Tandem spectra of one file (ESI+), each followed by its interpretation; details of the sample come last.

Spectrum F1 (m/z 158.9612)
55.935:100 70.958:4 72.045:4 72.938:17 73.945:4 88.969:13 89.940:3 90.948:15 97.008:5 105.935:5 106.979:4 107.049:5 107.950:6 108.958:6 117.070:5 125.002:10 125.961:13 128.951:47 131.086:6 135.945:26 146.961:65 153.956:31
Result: Likely inorganic or metal-containing ion. Estimated probability 0.80. RT = 1.4 min

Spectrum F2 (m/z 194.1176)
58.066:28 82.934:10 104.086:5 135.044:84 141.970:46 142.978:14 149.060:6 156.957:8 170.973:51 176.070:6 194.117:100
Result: Mass differences fit C3H9N to 135.044. The ion is C11H16NO2+. This scan alone may not settle the call. RT = 1.4 min

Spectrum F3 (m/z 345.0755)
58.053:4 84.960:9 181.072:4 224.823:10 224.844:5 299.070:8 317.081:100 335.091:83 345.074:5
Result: Mass differences fit CO to 317.081. Tentative composition C21H13O5+. Estimated probability 0.72. RT = 1.4 min

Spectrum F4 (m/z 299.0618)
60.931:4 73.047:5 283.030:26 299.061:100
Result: Likely metal adduct ion. This scan alone may not settle the call. Estimated probability 0.73. RT = 1.4 min

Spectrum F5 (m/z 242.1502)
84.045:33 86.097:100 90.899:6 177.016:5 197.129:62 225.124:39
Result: Mass differences fit NH3 to 225.124, CH3NO to 197.129. Tentatively CC(C)CC1NC(=O)C(CCC(N)=O)NC1=O or a related isomer (C11H19N3O3, [M+H]+). Estimated probability 0.62. RT = 1.4 min.
Chance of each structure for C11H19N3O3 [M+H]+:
  CC(C)CC1NC(=O)C(CCC(N)=O)NC1=O (62%)
  3-(5-butan-2-yl-3,6-dioxopiperazin-2-yl)propanamide, CCC(C)C1NC(=O)C(CCC(N)=O)NC1=O (in silico) (3%)
  not listed (35%)

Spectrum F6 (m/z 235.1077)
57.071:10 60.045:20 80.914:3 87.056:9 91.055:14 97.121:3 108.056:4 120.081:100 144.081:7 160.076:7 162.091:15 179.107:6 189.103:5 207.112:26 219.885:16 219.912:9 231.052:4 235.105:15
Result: Mass differences fit CO to 207.112. Tentatively CYCLO(-PHE-SER), O=C1NC(Cc2ccccc2)C(=O)NC1CO or a related isomer (C12H14N2O3, [M+H]+). Class: Carboxylic acids and derivatives. Estimated probability 0.60. RT = 1.4 min.
Chance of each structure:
  CYCLO(-PHE-SER), O=C1NC(Cc2ccccc2)C(=O)NC1CO as [M+H]+ (60%)
  Ser-phe, NC(CO)C(=O)NC(Cc1ccccc1)C(=O)O as [M+H-H2O]+ (6%)
  not listed (34%)

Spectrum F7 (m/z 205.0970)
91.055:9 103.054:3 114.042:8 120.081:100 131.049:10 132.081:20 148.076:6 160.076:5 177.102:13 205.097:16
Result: Mass differences fit CO to 177.102. Tentatively O=C1CNC(=O)C(Cc2ccccc2)N1 or a related isomer (C11H12N2O2, [M+H]+). Estimated probability 0.58. RT = 1.5 min.
Chance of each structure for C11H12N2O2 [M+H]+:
  O=C1CNC(=O)C(Cc2ccccc2)N1 (58%)
  not listed (42%)

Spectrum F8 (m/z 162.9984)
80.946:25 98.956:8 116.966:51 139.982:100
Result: Likely inorganic or metal-containing ion. Estimated probability 0.80. RT = 1.5 min

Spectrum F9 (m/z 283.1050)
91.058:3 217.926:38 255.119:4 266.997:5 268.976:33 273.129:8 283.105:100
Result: The ion is C14H16N2NaO3+. Another ion of the same compound would help confirm this. RT = 1.5 min

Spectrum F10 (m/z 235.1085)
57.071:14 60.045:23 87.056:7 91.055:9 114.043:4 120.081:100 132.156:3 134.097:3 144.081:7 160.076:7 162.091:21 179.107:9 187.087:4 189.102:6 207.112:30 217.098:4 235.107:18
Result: Tentatively CYCLO(-PHE-SER), O=C1NC(Cc2ccccc2)C(=O)NC1CO or a related isomer (C12H14N2O3, [M+H]+). Estimated probability 0.61. RT = 1.5 min.
Chance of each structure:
  CYCLO(-PHE-SER), O=C1NC(Cc2ccccc2)C(=O)NC1CO as [M+H]+ (61%)
  Ser-phe, NC(CO)C(=O)NC(Cc1ccccc1)C(=O)O as [M+H-H2O]+ (6%)
  not listed (33%)

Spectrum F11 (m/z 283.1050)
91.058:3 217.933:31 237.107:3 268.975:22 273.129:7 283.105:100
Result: The ion is C14H16N2NaO3+. Another ion of the same compound would help confirm this. RT = 1.6 min

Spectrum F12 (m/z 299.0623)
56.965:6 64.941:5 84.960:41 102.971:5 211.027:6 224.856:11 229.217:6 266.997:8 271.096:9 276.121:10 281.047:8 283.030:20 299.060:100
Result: Likely metal adduct ion. This scan alone may not settle the call. Estimated probability 0.73. RT = 1.6 min

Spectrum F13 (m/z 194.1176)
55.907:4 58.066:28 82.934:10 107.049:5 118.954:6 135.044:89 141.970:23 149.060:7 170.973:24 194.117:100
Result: Mass differences fit C3H9N to 135.044. Ion C11H16NO2+, likely [M+H]+ of C11H15NO2; structure open. This scan alone may not settle the call. Estimated probability 0.84. RT = 1.6 min.
Chance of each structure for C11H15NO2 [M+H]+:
  3,4-Methylenedioxy-N-methylamphetamine (MDMA), CNC(C)Cc1ccc2c(c1)OCO2 (8%)
  1,3-Benzodioxolylbutanamine, CCC(N)Cc1ccc2c(c1)OCO2 (4%)
  not listed (88%)

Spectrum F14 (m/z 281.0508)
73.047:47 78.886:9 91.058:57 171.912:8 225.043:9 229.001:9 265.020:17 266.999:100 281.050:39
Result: Likely siloxane background ion. Estimated probability 0.95. RT = 1.7 min

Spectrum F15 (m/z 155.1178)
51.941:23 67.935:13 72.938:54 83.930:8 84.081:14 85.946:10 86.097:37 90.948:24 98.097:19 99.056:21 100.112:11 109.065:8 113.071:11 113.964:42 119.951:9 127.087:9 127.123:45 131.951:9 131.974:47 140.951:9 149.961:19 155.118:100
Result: Mass differences fit CO to 127.123, C2H4 to 127.087, C3H6 to 113.071, C4H8 to 99.056. The ion is C8H15N2O+. This scan alone may not settle the call. RT = 1.7 min

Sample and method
Source: Bacillus subtilis
Instrument: Q Exactive HF
Preparation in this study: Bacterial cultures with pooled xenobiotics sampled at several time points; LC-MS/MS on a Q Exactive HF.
Method: Q Exactive HF
Time: time point 2
Data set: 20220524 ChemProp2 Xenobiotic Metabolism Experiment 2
Keywords: cyproconazole, Asulam, sulfamethoxazole, sulfadimethoxine
Accession: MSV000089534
